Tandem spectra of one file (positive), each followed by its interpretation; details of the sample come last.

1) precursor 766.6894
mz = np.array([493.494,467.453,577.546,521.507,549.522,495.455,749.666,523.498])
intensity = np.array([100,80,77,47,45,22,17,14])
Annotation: Composition C47H92NO6+; not identified further. This scan alone may not settle the call. RT 26.4 min.

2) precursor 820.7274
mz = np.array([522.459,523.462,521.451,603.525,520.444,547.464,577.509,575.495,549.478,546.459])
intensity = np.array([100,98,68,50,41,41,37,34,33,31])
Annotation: Best ion formula, uncertain: C51H96NO6+. The selected precursor is its M+2 isotope peak. RT 26.5 min.

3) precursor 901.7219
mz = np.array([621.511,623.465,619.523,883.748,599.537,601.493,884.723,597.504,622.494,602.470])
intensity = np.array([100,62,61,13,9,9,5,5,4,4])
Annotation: Ion C57H98NaO6+, likely [M+Na]+ of C57H98O6; structure open. Likely class: Glycerolipids. This scan alone may not settle the call. Estimated probability 0.92. RT 26.8 min.

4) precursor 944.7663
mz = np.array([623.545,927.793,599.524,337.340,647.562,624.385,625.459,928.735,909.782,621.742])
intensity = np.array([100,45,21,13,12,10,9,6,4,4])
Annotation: Best ion formula, uncertain: C61H102NO6+. Likely class: Glycerolipids. This scan alone may not settle the call. Estimated probability 0.88. RT 26.4 min.

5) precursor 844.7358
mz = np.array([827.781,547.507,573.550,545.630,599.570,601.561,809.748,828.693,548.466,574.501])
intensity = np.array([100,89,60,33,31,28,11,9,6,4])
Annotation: Best ion formula, uncertain: C53H98NO6+. RT 26.5 min.

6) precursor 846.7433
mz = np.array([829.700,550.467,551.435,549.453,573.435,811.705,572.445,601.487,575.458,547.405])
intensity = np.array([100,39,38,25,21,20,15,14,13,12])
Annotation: Best ion formula, uncertain: C53H98NO6+. The selected precursor is its M+2 isotope peak. RT 26.7 min.

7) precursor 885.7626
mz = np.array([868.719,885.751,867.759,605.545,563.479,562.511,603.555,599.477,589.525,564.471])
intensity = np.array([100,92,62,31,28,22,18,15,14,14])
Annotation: Best ion formula, uncertain: C55H101N2O6+. This ion alone may not settle the call. RT 26.7 min.

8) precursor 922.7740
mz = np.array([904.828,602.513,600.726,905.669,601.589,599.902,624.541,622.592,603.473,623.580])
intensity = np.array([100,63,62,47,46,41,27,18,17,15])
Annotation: Best ion formula, uncertain: C59H102NO6+. The selected precursor is its M+2 isotope peak. RT 26.6 min.

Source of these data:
Source: Homo sapiens
Study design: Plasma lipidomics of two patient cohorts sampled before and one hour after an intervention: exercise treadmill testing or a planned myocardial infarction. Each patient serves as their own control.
Extract: modified Folch chloroform/methanol
Material: plasma
Method: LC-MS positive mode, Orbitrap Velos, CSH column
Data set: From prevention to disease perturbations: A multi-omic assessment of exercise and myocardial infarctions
